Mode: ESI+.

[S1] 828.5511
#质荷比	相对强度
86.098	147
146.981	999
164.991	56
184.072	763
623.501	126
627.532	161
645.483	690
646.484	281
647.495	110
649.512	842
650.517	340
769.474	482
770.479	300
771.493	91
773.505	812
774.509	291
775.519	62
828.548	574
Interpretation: Best ion formula, uncertain: C46H80NNaO8P+. It comes off at 542 s.
Fragment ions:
771.493 C43H73NaO8P+ (C3H7N lost)
828.548 precursor

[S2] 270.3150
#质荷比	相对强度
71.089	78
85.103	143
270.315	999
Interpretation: The ion is C18H40N+. This scan alone may not settle the call. It comes off at 435 s.

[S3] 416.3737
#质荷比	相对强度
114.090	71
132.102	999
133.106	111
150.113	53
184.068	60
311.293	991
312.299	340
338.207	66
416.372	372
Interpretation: [M+H]+ of C24H49NO4; a weak lead is CCCCCCCCCCCCCCCCCC(=O)OCCN(CCO)CCO or something close to it. Class: Fatty Acyls. It comes off at 440 s.
Fragment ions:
132.102 C6H14NO2+
150.113 C6H16NO3+
311.293 C20H39O2+ (C4H11NO2 lost)
416.372 precursor
Candidates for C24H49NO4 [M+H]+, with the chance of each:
CCCCCCCCCCCCCCCCCC(=O)OCCN(CCO)CCO: 0.62
none of these: 0.38

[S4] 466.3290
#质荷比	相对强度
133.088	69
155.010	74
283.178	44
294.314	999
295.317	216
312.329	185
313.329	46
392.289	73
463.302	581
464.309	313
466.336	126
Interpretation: The ion is C23H49NO6P+. This scan alone may not settle the call. It comes off at 430 s.

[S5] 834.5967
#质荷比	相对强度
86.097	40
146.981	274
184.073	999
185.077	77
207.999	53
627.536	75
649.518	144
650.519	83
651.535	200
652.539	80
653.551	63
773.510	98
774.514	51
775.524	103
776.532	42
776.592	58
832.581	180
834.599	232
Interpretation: Likely formula C48H84NO8P ([M+H]+, ion C48H85NO8P+). This scan alone may not settle the call. It comes off at 510 s.
Fragment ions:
86.097 C5H12N+
184.073 C5H15NO4P+
627.536 C41H71O4+
650.519 C42H68NO4+ (C6H17O4P lost)
775.524 C45H76O8P+ (C3H9N lost)
834.599 precursor

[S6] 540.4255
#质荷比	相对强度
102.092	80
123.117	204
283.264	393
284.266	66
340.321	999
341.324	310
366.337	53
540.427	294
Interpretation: Likely formula C31H57NO6 ([M+H]+, ion C31H58NO6+). Class: Fatty Acyls. It comes off at 438 s.
Fragment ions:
102.092 C5H12NO+
123.117 C9H15+
283.264 C18H35O2+
340.321 C21H42NO2+
366.337 C23H44NO2+ (C8H14O4 lost)
540.427 precursor
Candidates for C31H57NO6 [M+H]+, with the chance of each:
CCCCCCCCCCCCCCCC(=O)OCCN1C(C)(C)CC(OC(=O)CCC(=O)O)CC1(C)C (in silico): 0.23
none of these: 0.77

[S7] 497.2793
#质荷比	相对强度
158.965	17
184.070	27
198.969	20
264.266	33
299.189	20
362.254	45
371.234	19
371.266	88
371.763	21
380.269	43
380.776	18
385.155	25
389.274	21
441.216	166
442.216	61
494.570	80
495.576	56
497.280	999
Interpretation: Tentatively Cc1c(C)c(S(=O)(=O)NC(N)=NCCCC(N)C(=O)OC(C)(C)C)c(C)c2c1OC(C)(C)CC2 (C24H40N4O5S, [M+H]+). This scan alone may not settle the call. It comes off at 466 s.
Fragment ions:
371.266 C18H35N4O4+ (C6H6OS lost)
385.155 C16H25N4O5S+ (C8H16 lost)
441.216 C20H33N4O5S+ (C4H8 lost)
497.280 precursor
Candidates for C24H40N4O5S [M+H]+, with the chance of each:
Cc1c(C)c(S(=O)(=O)NC(N)=NCCCC(N)C(=O)OC(C)(C)C)c(C)c2c1OC(C)(C)CC2: 0.53
none of these: 0.47

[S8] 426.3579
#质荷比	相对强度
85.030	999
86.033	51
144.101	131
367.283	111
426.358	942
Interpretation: The ion is C25H48NO4+. This scan alone may not settle the call. It comes off at 417 s.

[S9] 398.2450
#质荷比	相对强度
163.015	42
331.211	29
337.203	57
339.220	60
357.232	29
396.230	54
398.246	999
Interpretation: The ion is C26H33NNaO+. Another ion of the same compound would help confirm this. It comes off at 448 s.

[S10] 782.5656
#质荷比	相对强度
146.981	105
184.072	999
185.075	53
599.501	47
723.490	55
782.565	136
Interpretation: Best ion formula, uncertain: C42H82NNaO8P+. Class: Glycerophospholipids. It comes off at 540 s.

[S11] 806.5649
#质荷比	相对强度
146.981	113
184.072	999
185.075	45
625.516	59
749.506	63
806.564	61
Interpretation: The ion is C46H81NO8P+. This scan alone may not settle the call. It comes off at 537 s.

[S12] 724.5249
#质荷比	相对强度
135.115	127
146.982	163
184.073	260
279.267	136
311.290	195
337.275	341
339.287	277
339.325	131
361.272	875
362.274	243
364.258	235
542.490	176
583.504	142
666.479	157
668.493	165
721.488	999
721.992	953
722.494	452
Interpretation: The ion is C41H75NO7P+. This scan alone may not settle the call. Much of the strong signal is not assigned to this ion. It comes off at 534 s.

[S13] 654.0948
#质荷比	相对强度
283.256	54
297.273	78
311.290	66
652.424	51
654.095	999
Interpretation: Reads as inorganic or metal-containing ion. This scan alone may not settle the call. It comes off at 565 s.

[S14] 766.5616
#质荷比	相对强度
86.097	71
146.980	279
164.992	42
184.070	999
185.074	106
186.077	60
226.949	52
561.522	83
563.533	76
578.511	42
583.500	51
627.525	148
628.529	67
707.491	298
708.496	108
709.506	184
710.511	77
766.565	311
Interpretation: Best ion formula, uncertain: C40H81NO10P+. This scan alone may not settle the call. It comes off at 567 s.

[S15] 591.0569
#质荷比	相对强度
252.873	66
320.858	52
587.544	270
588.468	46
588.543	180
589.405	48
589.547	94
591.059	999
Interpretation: Reads as inorganic or metal-containing ion. It comes off at 560 s.

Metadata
Species: Mus musculus
Acquired on: impact
Preparation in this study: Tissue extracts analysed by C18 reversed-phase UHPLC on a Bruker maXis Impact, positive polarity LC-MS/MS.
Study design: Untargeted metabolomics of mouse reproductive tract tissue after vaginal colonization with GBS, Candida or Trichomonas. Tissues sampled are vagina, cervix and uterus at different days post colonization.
Sample metadata: method: C18 RP-UHPLC positive maXis Impact; material: vagina; treatment: Candida colonization
Keywords: SEED Grants, Mouse, Metabolomics, Vaginal Microbiome
Repository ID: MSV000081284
